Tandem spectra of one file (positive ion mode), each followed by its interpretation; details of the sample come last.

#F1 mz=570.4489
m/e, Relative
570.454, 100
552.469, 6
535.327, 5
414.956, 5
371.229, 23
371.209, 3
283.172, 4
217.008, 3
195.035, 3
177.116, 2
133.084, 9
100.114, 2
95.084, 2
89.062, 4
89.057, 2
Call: Best ion formula, uncertain: C36H60NO4+. It comes off at 305 s.

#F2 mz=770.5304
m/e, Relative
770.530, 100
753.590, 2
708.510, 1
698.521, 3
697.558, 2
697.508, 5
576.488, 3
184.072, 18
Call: Best ion formula, uncertain: C42H77NO9P+. It comes off at 308 s.

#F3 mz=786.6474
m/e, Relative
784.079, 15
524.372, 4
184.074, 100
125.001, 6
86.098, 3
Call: Tentatively the lipid SM 37:1;O2 (C42H85N2O6P, [M+CH3CN+H]+). This ion alone may not settle the call. Confidence 0.52. It comes off at 425 s.
Peaks: 184.074 C5H15NO4P+; 125.001 C2H6O4P+

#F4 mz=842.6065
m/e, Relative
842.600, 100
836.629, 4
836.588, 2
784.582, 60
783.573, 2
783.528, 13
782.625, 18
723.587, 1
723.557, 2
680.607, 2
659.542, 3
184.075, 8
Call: Tentatively the lipid PC O-40:6 (C48H86NO7P, [M+Na]+). This ion alone may not settle the call. Confidence 0.65. It comes off at 433 s.
Peaks: 842.600 C48H86NNaO7P+ precursor; 784.582 C48H81O6P+•; 783.528 C45H77NaO7P+ loss of C3H9N

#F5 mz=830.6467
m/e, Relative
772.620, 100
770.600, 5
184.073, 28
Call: Tentatively the lipid HexCer 42:3;O2 (C48H89NO8, [M+Na]+). This ion alone may not settle the call. Confidence 0.51. It comes off at 459 s.
Peaks: 184.073 C10H11NNaO+

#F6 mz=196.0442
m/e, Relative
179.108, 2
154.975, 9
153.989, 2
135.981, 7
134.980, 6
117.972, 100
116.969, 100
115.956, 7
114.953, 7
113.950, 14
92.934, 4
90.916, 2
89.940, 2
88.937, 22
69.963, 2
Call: Likely inorganic or metal-containing ion. Confidence 0.80. It comes off at 475 s.

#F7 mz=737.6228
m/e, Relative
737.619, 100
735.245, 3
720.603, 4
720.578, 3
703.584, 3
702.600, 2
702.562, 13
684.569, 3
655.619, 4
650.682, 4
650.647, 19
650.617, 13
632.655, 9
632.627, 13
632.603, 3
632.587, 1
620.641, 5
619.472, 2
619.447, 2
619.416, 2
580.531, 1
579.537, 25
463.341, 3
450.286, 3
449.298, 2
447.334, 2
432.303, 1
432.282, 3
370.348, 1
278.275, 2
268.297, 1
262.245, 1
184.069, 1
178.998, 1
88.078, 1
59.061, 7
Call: Mass differences fit NH3 to 720.603. Low-mass fragments fit 59.061 C2H7N2+. It comes off at 520 s.

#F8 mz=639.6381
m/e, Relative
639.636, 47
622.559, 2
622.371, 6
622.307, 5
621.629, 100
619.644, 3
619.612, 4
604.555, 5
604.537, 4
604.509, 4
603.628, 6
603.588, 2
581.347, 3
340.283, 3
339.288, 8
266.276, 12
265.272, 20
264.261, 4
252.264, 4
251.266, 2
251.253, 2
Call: Mass differences fit H2O to 621.629. Formula candidates: C40H83N2O3+ (score 0.89, explains 32%). Top candidate: [M+H]+ of C40H82N2O3. If C40H83N2O3+: fragments: 621.629 C40H81N2O2+, 339.288 C21H39O3+. It comes off at 526 s.

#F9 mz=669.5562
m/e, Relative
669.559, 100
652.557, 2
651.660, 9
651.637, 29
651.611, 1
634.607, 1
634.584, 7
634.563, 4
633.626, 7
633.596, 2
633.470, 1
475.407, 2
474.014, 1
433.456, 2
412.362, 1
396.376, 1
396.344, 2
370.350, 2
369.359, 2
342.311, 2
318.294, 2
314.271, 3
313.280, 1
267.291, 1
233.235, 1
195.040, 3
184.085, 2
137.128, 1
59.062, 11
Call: Best ion formula, uncertain: C42H78KO3+. This ion alone may not settle the call. It comes off at 532 s.

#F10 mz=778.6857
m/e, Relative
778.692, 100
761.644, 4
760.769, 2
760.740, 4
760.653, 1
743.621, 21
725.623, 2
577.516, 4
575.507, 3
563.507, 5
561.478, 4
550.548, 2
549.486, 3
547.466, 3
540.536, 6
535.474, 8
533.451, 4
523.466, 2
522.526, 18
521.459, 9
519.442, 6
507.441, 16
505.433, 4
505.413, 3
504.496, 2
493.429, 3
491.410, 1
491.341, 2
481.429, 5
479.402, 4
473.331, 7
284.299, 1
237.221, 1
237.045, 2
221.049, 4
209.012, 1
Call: Ion formula C48H92NO6+; adduct and structure open. Confidence 1.00. It comes off at 588 s.
Peaks: 778.692 C48H92NO6+ precursor; 577.516 C37H69O4+; 575.507 C37H67O4+; 563.507 C36H67O4+; 561.478 C35H63NO4+•; 549.486 C35H65O4+; 540.536 C34H70NO3+; 535.474 C34H63O4+; 522.526 C34H68NO2+; 521.459 C33H61O4+; 519.442 C33H59O4+; 507.441 C32H59O4+; 505.413 C31H55NO4+•; 493.429 C31H57O4+; 491.410 C31H55O4+; 481.429 C30H57O4+; 237.221 C16H29O+

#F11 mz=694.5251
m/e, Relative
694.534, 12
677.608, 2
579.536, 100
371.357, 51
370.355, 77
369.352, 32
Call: Unknown. It comes off at 654 s.

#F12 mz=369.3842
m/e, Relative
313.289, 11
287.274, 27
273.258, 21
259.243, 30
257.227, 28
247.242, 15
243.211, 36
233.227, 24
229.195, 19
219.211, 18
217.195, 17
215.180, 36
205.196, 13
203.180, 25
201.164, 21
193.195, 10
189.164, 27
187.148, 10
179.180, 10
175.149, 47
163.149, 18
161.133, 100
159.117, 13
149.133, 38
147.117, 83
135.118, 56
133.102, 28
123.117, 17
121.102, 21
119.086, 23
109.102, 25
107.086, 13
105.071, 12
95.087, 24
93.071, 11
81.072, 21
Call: Low-mass fragments fit 163.149 C12H19+, 161.133 C12H17+, 159.117 C12H15+, 149.133 C11H17+, 147.117 C11H15+, 135.118 C10H15+, 133.102 C10H13+, 123.117 C9H15+, 121.102 C9H13+, 119.086 C9H11+, 109.102 C8H13+, 107.086 C8H11+, 105.071 C8H9+, 93.071 C7H9+. Formula candidates: C23H49N2O+ (score 0.22, explains 55%). It comes off at 662 s.

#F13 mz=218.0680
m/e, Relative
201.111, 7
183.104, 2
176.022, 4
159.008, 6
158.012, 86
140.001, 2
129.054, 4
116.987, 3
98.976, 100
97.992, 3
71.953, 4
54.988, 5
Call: Probably not a sample metabolite as such: calcium adduct ion, CaC5H17NO4Na+. Confidence 0.55. It comes off at 767 s.

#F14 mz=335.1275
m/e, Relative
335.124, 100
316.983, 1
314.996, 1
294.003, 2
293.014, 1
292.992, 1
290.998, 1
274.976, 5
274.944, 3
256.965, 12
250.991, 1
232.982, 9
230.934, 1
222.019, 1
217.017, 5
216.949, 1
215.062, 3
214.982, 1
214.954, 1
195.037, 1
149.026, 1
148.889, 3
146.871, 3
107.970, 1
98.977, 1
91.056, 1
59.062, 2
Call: Best ion formula, uncertain: C19H20NaO4+. This ion alone may not settle the call. It comes off at 1045 s.

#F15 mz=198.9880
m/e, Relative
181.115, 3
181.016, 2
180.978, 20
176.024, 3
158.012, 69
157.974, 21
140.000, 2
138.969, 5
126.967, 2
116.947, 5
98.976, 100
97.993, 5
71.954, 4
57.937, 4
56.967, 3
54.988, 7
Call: Likely inorganic or metal-containing ion. Confidence 0.80. It comes off at 1065 s.

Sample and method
Species: Homo sapiens
Clinical group: bipolar disorder (type I)
Method: positive mode QTOF
Material: fasted plasma
Data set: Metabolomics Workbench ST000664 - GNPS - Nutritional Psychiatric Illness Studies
